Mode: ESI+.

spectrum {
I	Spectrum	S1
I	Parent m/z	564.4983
(252.232 624) <C16H30NO+>
(253.236 107)
(259.242 122) <C19H31+>
(276.269 999) <C19H34N+>
(277.271 224)
(294.279 150) <C19H36NO+>
(348.289 158) <C22H38NO2+>
(482.471 127) <C34H60N+>
(510.467 146) <C35H60NO+>
(528.479 102)
}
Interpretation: Tentatively the lipid Cer 35:3;O3 (C35H65NO4, [M+H]+). Confidence 0.78. Retention time: 451 s.

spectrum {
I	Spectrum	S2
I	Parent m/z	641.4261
(219.065 639) <C12H11O4+>
(233.080 704) <C13H13O4+>
(235.096 369) <C13H15O4+>
(261.075 792) <C14H13O5+>
(263.091 827) <C14H15O5+>
(275.128 363) <C16H19O4+>
(279.086 893) <C14H15O6+>
(289.144 363) <C17H21O4+>
(307.082 999) <C15H15O7+>
(317.139 685)
}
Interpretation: Ion formula probably C35H61O10+. Another ion of the same compound would help confirm this. Confidence 0.65. Retention time: 405 s.

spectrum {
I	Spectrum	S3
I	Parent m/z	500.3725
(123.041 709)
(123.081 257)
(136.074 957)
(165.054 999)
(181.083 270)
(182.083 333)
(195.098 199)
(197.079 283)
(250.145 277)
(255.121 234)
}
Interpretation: The ion is C31H50NO4+. Retention time: 390 s.

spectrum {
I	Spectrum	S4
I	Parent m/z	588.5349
(123.042 96)
(181.083 56)
(197.078 67)
(209.078 84)
(255.121 90)
(306.279 999) <C20H36NO+>
(307.281 244)
(308.292 187) <C20H38NO+>
(324.289 219) <C20H38NO2+>
(329.158 92)
}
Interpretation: Ion formula probably C38H70NO3+. Confidence 0.58. Retention time: 529 s.
Candidates for C38H69NO3 [M+H]+, with the chance of each: CCCCCC=CCC=CCCCCCCCC(=O)NCCOC(=O)CCCCCCCC=CCCCCCCCC (in silico) 18%; none of these 82%

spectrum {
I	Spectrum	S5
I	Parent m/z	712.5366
(252.231 226) <C16H30NO+>
(262.253 999) <C18H32N+>
(263.257 206)
(280.262 160) <C18H34NO+>
(468.460 126)
(484.452 227) <C33H58NO+>
(496.452 254)
(514.461 351) <C34H60NO2+>
(532.474 136)
(709.474 123)
}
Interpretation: Likely the lipid HexCer 34:3;O3 (C40H73NO9, [M+H]+). Confidence 0.86. Retention time: 412 s.

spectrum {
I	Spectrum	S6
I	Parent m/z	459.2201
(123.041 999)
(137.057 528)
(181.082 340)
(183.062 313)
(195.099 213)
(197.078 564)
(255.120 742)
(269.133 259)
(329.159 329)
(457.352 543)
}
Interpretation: Likely magnesium adduct ion: MgC16H38N3O8Cl+. Confidence 0.85. Retention time: 553 s.

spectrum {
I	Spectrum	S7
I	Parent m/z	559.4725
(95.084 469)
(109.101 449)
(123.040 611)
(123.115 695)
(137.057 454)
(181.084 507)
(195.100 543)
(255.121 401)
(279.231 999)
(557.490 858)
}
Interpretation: Ion formula probably C36H63O4+. This scan alone may not settle the call. Retention time: 469 s.

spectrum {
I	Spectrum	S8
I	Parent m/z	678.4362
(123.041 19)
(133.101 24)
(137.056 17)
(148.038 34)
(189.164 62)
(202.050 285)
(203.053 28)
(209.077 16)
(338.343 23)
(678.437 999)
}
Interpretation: Low-mass fragments fit 133.101 C10H13+. No formula scored well. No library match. Retention time: 412 s.

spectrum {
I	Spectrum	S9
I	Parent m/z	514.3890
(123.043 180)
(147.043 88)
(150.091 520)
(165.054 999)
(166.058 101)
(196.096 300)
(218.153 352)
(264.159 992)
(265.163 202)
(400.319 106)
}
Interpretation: No formula scored well. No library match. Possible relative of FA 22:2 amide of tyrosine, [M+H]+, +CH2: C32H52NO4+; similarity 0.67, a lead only. Retention time: 408 s.

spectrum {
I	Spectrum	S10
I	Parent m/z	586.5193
(123.041 28)
(181.082 25)
(306.279 999) <C20H36NO+>
(307.281 217)
(308.287 21)
(324.290 199) <C20H38NO2+>
(325.294 39)
(329.156 23)
}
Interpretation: C38H68NO3+; most likely C38H67NO3 as [M+H]+. No structure assigned. Class: Fatty Acyls. This scan alone may not settle the call. Confidence 0.88. Retention time: 494 s.
Candidates for C38H67NO3 [M+H]+, with the chance of each: CCCCCC=CCC=CCCCCCCCC(=O)NCCOC(=O)CCCCCCCC=CCC=CCCCCC (in silico) 15%; CCCCCC=CCC=CCCCCCCCC(=O)N(CCO)C(=O)CCCCCCCC=CCC=CCCCCC 4%; none of these 81%

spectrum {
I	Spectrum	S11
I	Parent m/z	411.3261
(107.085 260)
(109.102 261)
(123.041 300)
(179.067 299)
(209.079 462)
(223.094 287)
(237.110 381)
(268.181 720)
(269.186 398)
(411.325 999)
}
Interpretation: Ion formula probably C28H43O2+. Retention time: 409 s.

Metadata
Organism: Penicillium expansum
MS platform: impact HD
Preparation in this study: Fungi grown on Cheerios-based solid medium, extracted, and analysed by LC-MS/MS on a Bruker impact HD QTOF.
Material: fungal culture extract
Medium: Cheerios-based medium
Project: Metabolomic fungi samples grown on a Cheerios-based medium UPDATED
